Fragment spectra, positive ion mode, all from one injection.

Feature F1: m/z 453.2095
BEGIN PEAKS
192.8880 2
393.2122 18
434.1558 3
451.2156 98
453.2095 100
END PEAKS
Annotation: Tentative composition C18H38KO10+. This ion alone may not settle the call. Retention time: 0.7 min.

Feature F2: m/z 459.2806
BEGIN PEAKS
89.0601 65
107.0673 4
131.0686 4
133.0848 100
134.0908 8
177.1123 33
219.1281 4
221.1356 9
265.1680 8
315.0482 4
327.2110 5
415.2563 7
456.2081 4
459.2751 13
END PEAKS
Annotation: Likely decaethylene glycol, OCCOCCOCCOCCOCCOCCOCCOCCOCCOCCO (C20H42O11, [M+H]+). A better scan would help confirm this. (p = 0.74). Retention time: 0.7 min.
Peaks:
- m/z 89.0601 C4H9O2+ from *CCOCCO
- m/z 133.0848 C6H13O3+ from *CCOCCOCCO
- m/z 177.1123 C8H17O4+ from *CCOCCOCCOCCO
- m/z 459.2751 precursor
Chance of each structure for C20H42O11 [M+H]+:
- decaethylene glycol, OCCOCCOCCOCCOCCOCCOCCOCCOCCOCCO, p=74%
- something else, p=26%

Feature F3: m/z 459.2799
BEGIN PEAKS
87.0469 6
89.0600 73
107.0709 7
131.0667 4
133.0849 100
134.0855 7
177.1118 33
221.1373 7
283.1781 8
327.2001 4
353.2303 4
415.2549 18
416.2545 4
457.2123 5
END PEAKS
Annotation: Likely decaethylene glycol, OCCOCCOCCOCCOCCOCCOCCOCCOCCOCCO (C20H42O11, [M+H]+). (p = 0.86). Retention time: 0.8 min.
Peaks:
- m/z 89.0600 C4H9O2+ from *CCOCCO
- m/z 107.0709 C4H11O3+ from *OCCOCCO
- m/z 133.0849 C6H13O3+ from *CCOCCOCCO
- m/z 177.1118 C8H17O4+ from *CCOCCOCCOCCO
- m/z 221.1373 C10H21O5+ from *CCOCCOCCOCCOCCO
Chance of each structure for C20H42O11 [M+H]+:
- decaethylene glycol, OCCOCCOCCOCCOCCOCCOCCOCCOCCOCCO, p=86%
- something else, p=14%

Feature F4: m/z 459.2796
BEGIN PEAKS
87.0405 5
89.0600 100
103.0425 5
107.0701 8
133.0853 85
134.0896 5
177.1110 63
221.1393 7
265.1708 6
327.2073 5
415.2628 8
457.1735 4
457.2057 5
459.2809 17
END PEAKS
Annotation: Likely decaethylene glycol, OCCOCCOCCOCCOCCOCCOCCOCCOCCOCCO (C20H42O11, [M+H]+). A better scan would help confirm this. (p = 0.77). Retention time: 0.7 min.
Peaks:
- m/z 89.0600 C4H9O2+ from *CCOCCO
- m/z 107.0701 C4H11O3+ from *OCCOCCO
- m/z 133.0853 C6H13O3+ from *CCOCCOCCO
- m/z 177.1110 C8H17O4+ from *CCOCCOCCOCCO
- m/z 459.2809 precursor
Chance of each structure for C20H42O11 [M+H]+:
- decaethylene glycol, OCCOCCOCCOCCOCCOCCOCCOCCOCCOCCO, p=77%
- something else, p=23%

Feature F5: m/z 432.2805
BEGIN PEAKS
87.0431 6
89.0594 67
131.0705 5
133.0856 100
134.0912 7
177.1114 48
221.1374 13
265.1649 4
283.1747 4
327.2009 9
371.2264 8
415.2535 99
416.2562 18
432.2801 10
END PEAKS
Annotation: Likely Nonaethylene glycol, OCCOCCOCCOCCOCCOCCOCCOCCOCCO (C18H38O10, [M+NH4]+). (p = 0.86). Retention time: 0.8 min.
Peaks:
- m/z 87.0431 C4H7O2+
- m/z 89.0594 C4H9O2+ from *CCOCCO
- m/z 131.0705 C6H11O3+
- m/z 133.0856 C6H13O3+ from *CCOCCOCCO
- m/z 177.1114 C8H17O4+ from *CCOCCOCCOCCO
- m/z 221.1374 C10H21O5+ from *CCOCCOCCOCCOCCO
- m/z 327.2009 C14H31O8+ from *OCCOCCOCCOCCOCCOCCOCCO
- m/z 371.2264 C16H35O9+ from *OCCOCCOCCOCCOCCOCCOCCOCCO
- m/z 415.2535 C18H39O10+ (loss of NH3)
- m/z 432.2801 precursor
Chance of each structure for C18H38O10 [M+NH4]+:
- Nonaethylene glycol, OCCOCCOCCOCCOCCOCCOCCOCCOCCO, p=86%
- something else, p=14%

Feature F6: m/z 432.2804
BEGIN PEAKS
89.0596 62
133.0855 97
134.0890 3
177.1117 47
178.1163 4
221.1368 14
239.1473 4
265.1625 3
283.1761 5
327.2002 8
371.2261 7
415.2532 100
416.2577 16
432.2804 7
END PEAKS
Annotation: Likely Nonaethylene glycol, OCCOCCOCCOCCOCCOCCOCCOCCOCCO (C18H38O10, [M+NH4]+). (p = 0.87). Retention time: 0.8 min.
Peaks:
- m/z 89.0596 C4H9O2+ from *CCOCCO
- m/z 133.0855 C6H13O3+ from *CCOCCOCCO
- m/z 177.1117 C8H17O4+ from *CCOCCOCCOCCO
- m/z 327.2002 C14H31O8+ from *OCCOCCOCCOCCOCCOCCOCCO
- m/z 371.2261 C16H35O9+ from *OCCOCCOCCOCCOCCOCCOCCOCCO
- m/z 415.2532 C18H39O10+ (loss of NH3)
- m/z 432.2804 precursor
Chance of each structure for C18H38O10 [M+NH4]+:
- Nonaethylene glycol, OCCOCCOCCOCCOCCOCCOCCOCCOCCO, p=87%
- something else, p=13%

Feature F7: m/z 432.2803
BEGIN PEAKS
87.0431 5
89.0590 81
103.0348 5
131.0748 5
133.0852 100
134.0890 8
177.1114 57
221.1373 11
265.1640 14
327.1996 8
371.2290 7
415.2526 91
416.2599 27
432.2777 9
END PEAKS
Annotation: Likely Nonaethylene glycol, OCCOCCOCCOCCOCCOCCOCCOCCOCCO (C18H38O10, [M+NH4]+). (p = 0.84). Retention time: 0.6 min.
Peaks:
- m/z 87.0431 C4H7O2+
- m/z 89.0590 C4H9O2+ from *CCOCCO
- m/z 133.0852 C6H13O3+ from *CCOCCOCCO
- m/z 177.1114 C8H17O4+ from *CCOCCOCCOCCO
- m/z 221.1373 C10H21O5+ from *CCOCCOCCOCCOCCO
- m/z 415.2526 C18H39O10+ (loss of NH3)
- m/z 432.2777 precursor
Chance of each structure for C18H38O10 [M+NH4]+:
- Nonaethylene glycol, OCCOCCOCCOCCOCCOCCOCCOCCOCCO, p=84%
- something else, p=16%

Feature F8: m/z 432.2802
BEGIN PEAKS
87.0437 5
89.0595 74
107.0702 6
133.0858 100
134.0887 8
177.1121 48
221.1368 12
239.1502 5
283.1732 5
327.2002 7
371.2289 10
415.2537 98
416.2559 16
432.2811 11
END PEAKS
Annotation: Likely Nonaethylene glycol, OCCOCCOCCOCCOCCOCCOCCOCCOCCO (C18H38O10, [M+NH4]+). (p = 0.86). Retention time: 0.8 min.
Peaks:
- m/z 87.0437 C4H7O2+
- m/z 89.0595 C4H9O2+ from *CCOCCO
- m/z 107.0702 C4H11O3+ from *OCCOCCO
- m/z 133.0858 C6H13O3+ from *CCOCCOCCO
- m/z 177.1121 C8H17O4+ from *CCOCCOCCOCCO
- m/z 327.2002 C14H31O8+ from *OCCOCCOCCOCCOCCOCCOCCO
- m/z 415.2537 C18H39O10+ (loss of NH3)
- m/z 432.2811 precursor
Chance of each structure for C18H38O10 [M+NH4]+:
- Nonaethylene glycol, OCCOCCOCCOCCOCCOCCOCCOCCOCCO, p=86%
- something else, p=14%

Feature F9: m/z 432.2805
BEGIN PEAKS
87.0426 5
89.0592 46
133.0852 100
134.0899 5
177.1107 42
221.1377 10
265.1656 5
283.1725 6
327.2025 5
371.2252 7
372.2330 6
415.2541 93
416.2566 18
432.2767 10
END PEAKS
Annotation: Likely Nonaethylene glycol, OCCOCCOCCOCCOCCOCCOCCOCCOCCO (C18H38O10, [M+NH4]+). (p = 0.85). Retention time: 0.7 min.
Peaks:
- m/z 89.0592 C4H9O2+ from *CCOCCO
- m/z 133.0852 C6H13O3+ from *CCOCCOCCO
- m/z 221.1377 C10H21O5+ from *CCOCCOCCOCCOCCO
- m/z 415.2541 C18H39O10+ (loss of NH3)
- m/z 432.2767 precursor
Chance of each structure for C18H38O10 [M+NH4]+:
- Nonaethylene glycol, OCCOCCOCCOCCOCCOCCOCCOCCOCCO, p=85%
- something else, p=15%

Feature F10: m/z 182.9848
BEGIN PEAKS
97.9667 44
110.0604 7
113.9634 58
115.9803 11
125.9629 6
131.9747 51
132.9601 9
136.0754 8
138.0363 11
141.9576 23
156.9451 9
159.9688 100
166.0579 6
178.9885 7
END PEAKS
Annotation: Reads as inorganic or metal-containing ion. (p = 0.80). Retention time: 0.8 min.

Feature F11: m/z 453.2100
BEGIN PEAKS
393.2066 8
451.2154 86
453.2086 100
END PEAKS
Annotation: Tentative composition C18H38KO10+. This ion alone may not settle the call. Retention time: 0.7 min.

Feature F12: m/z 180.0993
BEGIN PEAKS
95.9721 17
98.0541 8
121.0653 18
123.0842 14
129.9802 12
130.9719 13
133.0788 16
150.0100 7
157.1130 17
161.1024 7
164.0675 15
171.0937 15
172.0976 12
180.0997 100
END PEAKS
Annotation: Tentative composition C8H15NNaO2+. This ion alone may not settle the call. Retention time: 0.7 min.

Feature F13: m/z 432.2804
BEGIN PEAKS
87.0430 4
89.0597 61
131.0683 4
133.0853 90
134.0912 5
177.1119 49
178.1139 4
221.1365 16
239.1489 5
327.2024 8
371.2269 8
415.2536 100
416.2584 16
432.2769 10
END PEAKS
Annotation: Likely Nonaethylene glycol, OCCOCCOCCOCCOCCOCCOCCOCCOCCO (C18H38O10, [M+NH4]+). Likely class: Organooxygen compounds. (p = 0.85). Retention time: 0.7 min.
Peaks:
- m/z 89.0597 C4H9O2+ from *CCOCCO
- m/z 133.0853 C6H13O3+ from *CCOCCOCCO
- m/z 177.1119 C8H17O4+ from *CCOCCOCCOCCO
- m/z 239.1489 C10H23O6+ from *OCCOCCOCCOCCOCCO
- m/z 371.2269 C16H35O9+ from *OCCOCCOCCOCCOCCOCCOCCOCCO
- m/z 415.2536 C18H39O10+ (loss of NH3)
- m/z 432.2769 precursor
Chance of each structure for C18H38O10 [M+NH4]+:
- Nonaethylene glycol, OCCOCCOCCOCCOCCOCCOCCOCCOCCO, p=85%
- something else, p=15%

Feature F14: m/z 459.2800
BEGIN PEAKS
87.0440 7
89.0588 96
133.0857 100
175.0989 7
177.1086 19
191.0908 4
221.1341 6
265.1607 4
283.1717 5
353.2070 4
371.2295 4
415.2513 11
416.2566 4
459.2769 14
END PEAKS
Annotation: Likely decaethylene glycol, OCCOCCOCCOCCOCCOCCOCCOCCOCCOCCO (C20H42O11, [M+H]+). A better scan would help confirm this. (p = 0.74). Retention time: 0.8 min.
Peaks:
- m/z 87.0440 C4H7O2+
- m/z 89.0588 C4H9O2+ from *CCOCCO
- m/z 133.0857 C6H13O3+ from *CCOCCOCCO
- m/z 191.0908 C8H15O5+
- m/z 459.2769 precursor
Chance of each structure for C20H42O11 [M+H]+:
- decaethylene glycol, OCCOCCOCCOCCOCCOCCOCCOCCOCCOCCO, p=74%
- something else, p=26%

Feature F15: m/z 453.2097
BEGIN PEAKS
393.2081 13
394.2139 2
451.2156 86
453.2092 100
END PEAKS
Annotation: The ion is C18H38KO10+. This ion alone may not settle the call. Retention time: 0.8 min.

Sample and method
Sample origin: Homo sapiens
MS platform: maXis
Sample: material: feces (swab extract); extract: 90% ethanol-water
Dataset: AMG Veg 500 09222016
